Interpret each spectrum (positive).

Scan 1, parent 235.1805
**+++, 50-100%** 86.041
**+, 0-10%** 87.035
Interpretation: Tentative composition C14H23N2O+. Much of the strong signal is not assigned to this ion. RT = 43.3 min Energy setting: 35.

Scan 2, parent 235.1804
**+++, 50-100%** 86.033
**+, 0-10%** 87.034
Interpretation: Tentative composition C14H23N2O+. Much of the strong signal is not assigned to this ion. RT = 43.2 min Energy setting: 35.

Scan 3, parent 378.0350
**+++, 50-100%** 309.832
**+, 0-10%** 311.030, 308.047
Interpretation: Reads as inorganic or metal-containing ion. This scan alone may not settle the call. RT = 43.5 min Energy setting: 35.

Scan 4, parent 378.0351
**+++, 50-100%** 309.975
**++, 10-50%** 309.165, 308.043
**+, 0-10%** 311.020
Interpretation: Reads as inorganic or metal-containing ion. This scan alone may not settle the call. RT = 42.9 min Energy setting: 35.

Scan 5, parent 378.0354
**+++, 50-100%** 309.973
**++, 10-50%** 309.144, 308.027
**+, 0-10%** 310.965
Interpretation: Reads as inorganic or metal-containing ion. This scan alone may not settle the call. RT = 43.4 min Energy setting: 35.

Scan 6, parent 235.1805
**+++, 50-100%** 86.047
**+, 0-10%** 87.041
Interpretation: Tentative composition C14H23N2O+. RT = 43.0 min Energy setting: 35.

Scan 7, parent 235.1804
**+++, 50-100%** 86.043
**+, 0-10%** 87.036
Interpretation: Tentative composition C14H23N2O+. Much of the strong signal is not assigned to this ion. RT = 42.9 min Energy setting: 35.

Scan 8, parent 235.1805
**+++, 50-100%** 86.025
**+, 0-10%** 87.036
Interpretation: Tentative composition C14H23N2O+. Much of the strong signal is not assigned to this ion. RT = 42.7 min Energy setting: 35.

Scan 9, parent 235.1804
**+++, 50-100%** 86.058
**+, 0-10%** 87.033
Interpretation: Tentative composition C14H23N2O+. Much of the strong signal is not assigned to this ion. RT = 43.1 min Energy setting: 35.

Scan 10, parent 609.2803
**+++, 50-100%** 449.253, 448.254, 398.219 [C20H32NO7+], 397.247
**++, 10-50%** 578.289, 437.266, 366.268, 195.122 [C8H19O5+]
**+, 0-10%** 593.435, 592.370, 581.039, 577.444, 561.355, 436.186, 435.376, 434.203, 369.129 [C16H21N2O8+], 368.237 [C27H30N+], 365.226, 338.241, 337.305, 237.280, 236.106 [C16H14NO+], 196.132 [C11H18NO2+], 192.184, 174.139
Interpretation: Tentatively Reserpine, COC(=O)C1C2CC3c4[nH]c5cc(OC)ccc5c4CCN3CC2CC(OC(=O)c2cc(OC)c(OC)c(OC)c2)C1OC (C33H40N2O9, [M+H]+). This scan alone may not settle the call. RT = 43.3 min Energy setting: 35.
Ranked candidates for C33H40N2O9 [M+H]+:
  Reserpine, COC(=O)C1C2CC3c4[nH]c5cc(OC)ccc5c4CCN3CC2CC(OC(=O)c2cc(OC)c(OC)c(OC)c2)C1OC 0.58
  Methoserpidine, COC(=O)C1C2CC3c4[nH]c5ccc(OC)cc5c4CCN3CC2CC(OC(=O)c2cc(OC)c(OC)c(OC)c2)C1OC 0.18
  none of these 0.24

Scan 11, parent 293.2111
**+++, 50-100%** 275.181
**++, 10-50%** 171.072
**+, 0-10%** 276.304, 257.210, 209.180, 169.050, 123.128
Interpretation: Tentative composition C18H29O3+. This scan alone may not settle the call. Much of the strong signal is not assigned to this ion. RT = 43.5 min Energy setting: 35.

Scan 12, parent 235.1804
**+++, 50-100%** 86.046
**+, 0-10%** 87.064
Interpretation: Tentative composition C14H23N2O+. RT = 42.6 min Energy setting: 35.

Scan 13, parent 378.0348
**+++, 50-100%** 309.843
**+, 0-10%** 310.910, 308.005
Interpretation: Reads as inorganic or metal-containing ion. This scan alone may not settle the call. RT = 43.0 min Energy setting: 35.

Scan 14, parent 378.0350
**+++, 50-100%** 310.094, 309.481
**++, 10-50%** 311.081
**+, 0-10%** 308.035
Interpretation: Reads as inorganic or metal-containing ion. This scan alone may not settle the call. RT = 42.7 min Energy setting: 35.

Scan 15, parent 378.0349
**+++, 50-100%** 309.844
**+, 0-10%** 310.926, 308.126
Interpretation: Reads as inorganic or metal-containing ion. This scan alone may not settle the call. RT = 43.3 min Energy setting: 35.

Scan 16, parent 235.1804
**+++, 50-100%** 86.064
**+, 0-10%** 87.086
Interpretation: Tentative composition C14H23N2O+. Much of the strong signal is not assigned to this ion. RT = 43.6 min Energy setting: 35.

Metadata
Listed for the study as a whole: Jatropha curcas, blank sample
Mass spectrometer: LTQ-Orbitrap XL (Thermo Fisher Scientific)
Sample: organism: Jatropha curcas; tissue: fruit; isolate: KDRI2022_SE15_JC0003; dev stage: stage 3
Data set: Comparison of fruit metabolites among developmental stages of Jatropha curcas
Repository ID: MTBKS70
